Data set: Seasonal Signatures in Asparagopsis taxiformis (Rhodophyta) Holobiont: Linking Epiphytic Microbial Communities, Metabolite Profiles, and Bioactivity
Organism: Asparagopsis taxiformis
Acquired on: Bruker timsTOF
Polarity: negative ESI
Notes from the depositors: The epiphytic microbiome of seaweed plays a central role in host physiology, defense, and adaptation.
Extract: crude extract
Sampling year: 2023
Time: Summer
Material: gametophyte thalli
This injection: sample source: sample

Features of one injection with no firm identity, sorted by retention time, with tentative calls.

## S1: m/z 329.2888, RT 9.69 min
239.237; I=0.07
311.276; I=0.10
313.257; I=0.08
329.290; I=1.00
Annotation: Best ion formula, uncertain: C20H41OS-.

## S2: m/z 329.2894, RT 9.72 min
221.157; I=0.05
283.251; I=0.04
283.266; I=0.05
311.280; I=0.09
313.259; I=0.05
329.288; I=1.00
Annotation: Best ion formula, uncertain: C20H41OS-. This scan alone may not settle the call.

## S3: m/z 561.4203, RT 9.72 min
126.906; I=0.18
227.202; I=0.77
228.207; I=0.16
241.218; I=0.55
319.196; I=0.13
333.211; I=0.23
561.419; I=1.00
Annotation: Best ion formula, uncertain: C31H61O6S-. Confidence 0.61.
Assigned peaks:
227.202 C14H27O2-
319.196 C16H31O4S-
333.211 C17H33O4S-
561.419 C31H61O6S- precursor

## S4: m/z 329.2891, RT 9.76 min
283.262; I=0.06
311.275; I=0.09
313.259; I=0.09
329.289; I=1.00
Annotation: Best ion formula, uncertain: C20H41OS-. This scan alone may not settle the call.

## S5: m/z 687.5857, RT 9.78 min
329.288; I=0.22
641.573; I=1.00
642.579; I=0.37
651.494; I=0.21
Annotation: Likely inorganic or metal-containing ion. This scan alone may not settle the call. Confidence 0.78.

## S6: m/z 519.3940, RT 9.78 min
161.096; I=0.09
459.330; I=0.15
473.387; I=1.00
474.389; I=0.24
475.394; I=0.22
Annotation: Best ion formula, uncertain: C34H51N2O2-. This scan alone may not settle the call.

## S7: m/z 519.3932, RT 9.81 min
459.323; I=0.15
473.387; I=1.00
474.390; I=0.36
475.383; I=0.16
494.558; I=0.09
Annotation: Ion formula C28H55O8-; adduct and structure open. This scan alone may not settle the call. Confidence 0.95.
Assigned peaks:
473.387 C27H53O6- loss of CH2O2

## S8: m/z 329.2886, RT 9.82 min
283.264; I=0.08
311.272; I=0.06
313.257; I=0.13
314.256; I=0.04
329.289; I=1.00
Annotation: Best ion formula, uncertain: C20H41OS-. This scan alone may not settle the call.

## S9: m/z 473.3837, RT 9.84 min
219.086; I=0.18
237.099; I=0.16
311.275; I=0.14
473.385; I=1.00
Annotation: Best ion formula, uncertain: C27H53O6-. This ion alone may not settle the call.

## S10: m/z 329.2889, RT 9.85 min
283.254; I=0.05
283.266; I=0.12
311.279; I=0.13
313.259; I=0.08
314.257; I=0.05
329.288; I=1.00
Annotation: Best ion formula, uncertain: C20H41OS-. This scan alone may not settle the call.

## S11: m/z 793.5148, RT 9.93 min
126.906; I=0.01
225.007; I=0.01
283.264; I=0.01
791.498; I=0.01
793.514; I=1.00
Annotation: A weak lead: SQDG 32:0, C41H78O12S, [M-H]-. This scan alone may not settle the call. Confidence 0.67.
Assigned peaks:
225.007 C6H9O7S-
283.264 C18H35O2-
793.514 C41H77O12S- precursor

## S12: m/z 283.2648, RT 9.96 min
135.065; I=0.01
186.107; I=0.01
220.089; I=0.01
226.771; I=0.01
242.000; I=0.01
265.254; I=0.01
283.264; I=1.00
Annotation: Likely formula C18H36O2 ([M-H]-, ion C18H35O2-).

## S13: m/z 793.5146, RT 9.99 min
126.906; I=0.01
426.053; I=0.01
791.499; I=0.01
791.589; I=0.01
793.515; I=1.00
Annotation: Best ion formula, uncertain: C41H77O12S-. This scan alone may not settle the call.

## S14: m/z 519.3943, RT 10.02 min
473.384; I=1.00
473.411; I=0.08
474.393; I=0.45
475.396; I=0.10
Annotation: Best ion formula, uncertain: C34H51N2O2-. This scan alone may not settle the call.

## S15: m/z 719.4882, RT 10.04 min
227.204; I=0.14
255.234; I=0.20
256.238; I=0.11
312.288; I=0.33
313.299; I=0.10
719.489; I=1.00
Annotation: Ion formula C38H72O10P-; adduct and structure open. This scan alone may not settle the call.

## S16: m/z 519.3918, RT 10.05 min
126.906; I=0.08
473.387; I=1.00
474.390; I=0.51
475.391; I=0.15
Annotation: Ion formula C28H55O8-; adduct and structure open. This scan alone may not settle the call.

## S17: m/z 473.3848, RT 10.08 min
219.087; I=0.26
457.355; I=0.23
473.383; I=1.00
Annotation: Best ion formula, uncertain: C27H53O6-. This ion alone may not settle the call. Confidence 0.59.
Assigned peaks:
219.087 C9H15O6-
457.355 C26H49O6- loss of CH4
473.383 C27H53O6- precursor

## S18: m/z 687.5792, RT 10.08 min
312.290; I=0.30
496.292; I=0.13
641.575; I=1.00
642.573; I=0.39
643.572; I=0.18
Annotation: Likely inorganic or metal-containing ion. Confidence 0.80.

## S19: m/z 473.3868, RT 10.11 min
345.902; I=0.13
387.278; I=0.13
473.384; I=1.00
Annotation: Best ion formula, uncertain: C27H53O6-. This ion alone may not settle the call.

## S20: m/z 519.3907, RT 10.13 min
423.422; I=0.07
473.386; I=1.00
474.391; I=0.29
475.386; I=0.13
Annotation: Best ion formula, uncertain: C28H55O8-. Confidence 0.72.
Assigned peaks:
473.386 C27H53O6- loss of CH2O2

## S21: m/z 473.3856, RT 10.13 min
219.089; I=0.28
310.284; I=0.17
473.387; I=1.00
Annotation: Best ion formula, uncertain: C27H53O6-. This ion alone may not settle the call.

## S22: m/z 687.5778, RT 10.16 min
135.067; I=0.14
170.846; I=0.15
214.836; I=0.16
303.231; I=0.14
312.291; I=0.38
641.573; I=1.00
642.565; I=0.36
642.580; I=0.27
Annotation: Likely inorganic or metal-containing ion. Confidence 0.80.
